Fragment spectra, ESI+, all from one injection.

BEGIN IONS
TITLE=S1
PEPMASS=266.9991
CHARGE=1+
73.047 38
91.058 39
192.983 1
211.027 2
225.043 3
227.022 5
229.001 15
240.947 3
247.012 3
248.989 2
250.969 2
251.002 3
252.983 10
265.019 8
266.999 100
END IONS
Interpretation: Likely metal adduct ion. Confidence 0.59. Eluted at 17.7 min.

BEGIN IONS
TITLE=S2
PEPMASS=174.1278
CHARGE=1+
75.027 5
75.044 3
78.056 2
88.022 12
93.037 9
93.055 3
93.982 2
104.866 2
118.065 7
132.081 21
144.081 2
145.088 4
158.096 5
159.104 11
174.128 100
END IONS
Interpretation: Mass differences fit C3H6 to 132.081, C4H8 to 118.065. Tentatively 2,2,4-Trimethyl-1,2-dihydroquinoline, CC1=CC(C)(C)Nc2ccccc21 (C12H15N, [M+H]+). Confidence 0.66. Eluted at 17.7 min.
Possible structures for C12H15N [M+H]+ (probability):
  0.66 2,2,4-Trimethyl-1,2-dihydroquinoline, CC1=CC(C)(C)Nc2ccccc21
  0.34 none of these

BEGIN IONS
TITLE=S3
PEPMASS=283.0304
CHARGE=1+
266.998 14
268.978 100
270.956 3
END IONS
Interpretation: Likely inorganic or metal-containing ion. Confidence 0.80. Eluted at 17.8 min.

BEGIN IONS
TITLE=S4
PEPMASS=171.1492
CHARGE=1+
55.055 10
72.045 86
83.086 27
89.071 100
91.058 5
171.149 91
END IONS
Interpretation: Likely formula C9H18N2O ([M+H]+, ion C9H19N2O+). Confidence 0.90. Eluted at 17.8 min.
Possible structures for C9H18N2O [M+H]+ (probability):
  0.28 3-Cyclohexyl-1,1-dimethylurea, CN(C)C(=O)NC1CCCCC1
  0.72 none of these

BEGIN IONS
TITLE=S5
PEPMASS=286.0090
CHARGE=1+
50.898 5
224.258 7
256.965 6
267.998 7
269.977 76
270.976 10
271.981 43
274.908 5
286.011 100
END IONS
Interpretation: Likely inorganic or metal-containing ion. A better scan would help confirm this. Confidence 0.78. Eluted at 17.8 min.

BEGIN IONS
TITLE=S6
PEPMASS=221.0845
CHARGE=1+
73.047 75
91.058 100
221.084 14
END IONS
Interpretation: Likely metal adduct ion. Confidence 0.97. Eluted at 17.8 min.

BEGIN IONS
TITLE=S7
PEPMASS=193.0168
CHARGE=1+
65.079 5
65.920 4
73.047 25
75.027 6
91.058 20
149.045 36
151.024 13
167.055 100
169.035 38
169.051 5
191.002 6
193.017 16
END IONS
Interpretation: Likely siloxane background ion. Confidence 0.95. Eluted at 17.8 min.

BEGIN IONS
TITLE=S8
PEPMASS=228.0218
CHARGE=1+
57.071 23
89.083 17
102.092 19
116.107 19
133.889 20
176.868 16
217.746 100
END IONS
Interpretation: No formula scored well. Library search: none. Eluted at 17.8 min.

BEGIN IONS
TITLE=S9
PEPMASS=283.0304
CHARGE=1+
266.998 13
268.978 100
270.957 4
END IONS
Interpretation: Likely inorganic or metal-containing ion. Confidence 0.80. Eluted at 17.9 min.

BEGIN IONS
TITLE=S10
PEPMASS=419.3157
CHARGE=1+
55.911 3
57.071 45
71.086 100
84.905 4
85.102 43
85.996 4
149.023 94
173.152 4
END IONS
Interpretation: Small ions: 85.102 C6H13+, 71.086 C5H11+. No formula scored well. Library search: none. Eluted at 17.9 min.

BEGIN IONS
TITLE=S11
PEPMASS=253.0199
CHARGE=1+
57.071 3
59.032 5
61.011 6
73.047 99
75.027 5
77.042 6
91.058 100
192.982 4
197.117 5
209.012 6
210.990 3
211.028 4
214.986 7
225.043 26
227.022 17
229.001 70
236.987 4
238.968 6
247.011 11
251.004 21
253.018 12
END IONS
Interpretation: Reads as iron adduct ion (FeC7H17O4S+). Confidence 0.92. Eluted at 17.9 min.

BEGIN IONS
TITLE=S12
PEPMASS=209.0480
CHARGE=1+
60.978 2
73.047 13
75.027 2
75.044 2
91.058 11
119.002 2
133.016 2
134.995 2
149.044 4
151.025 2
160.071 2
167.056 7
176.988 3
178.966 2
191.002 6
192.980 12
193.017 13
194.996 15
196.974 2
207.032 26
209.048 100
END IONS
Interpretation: Likely siloxane background ion. Confidence 0.95. Eluted at 17.9 min.

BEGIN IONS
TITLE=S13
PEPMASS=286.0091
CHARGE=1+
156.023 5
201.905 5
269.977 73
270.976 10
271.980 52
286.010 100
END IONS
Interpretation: Likely inorganic or metal-containing ion. A better scan would help confirm this. Confidence 0.78. Eluted at 17.9 min.

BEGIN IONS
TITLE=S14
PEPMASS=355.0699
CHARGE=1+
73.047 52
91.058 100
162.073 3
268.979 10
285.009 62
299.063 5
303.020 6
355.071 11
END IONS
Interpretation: Likely siloxane background ion. Confidence 0.95. Eluted at 17.9 min.

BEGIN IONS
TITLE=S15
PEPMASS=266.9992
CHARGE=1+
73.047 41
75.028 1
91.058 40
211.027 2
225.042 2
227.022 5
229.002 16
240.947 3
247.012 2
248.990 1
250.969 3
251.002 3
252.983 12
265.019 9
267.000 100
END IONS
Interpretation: Likely metal adduct ion. Confidence 0.59. Eluted at 17.9 min.

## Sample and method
Source: Leptolyngbya boryana PCC 6306
Instrument: Q Exactive HF
Sample: extract: methanol-water (4:1); material: cell pellet; method: C18 reverse phase, positive ESI, Q Exactive HF
Study: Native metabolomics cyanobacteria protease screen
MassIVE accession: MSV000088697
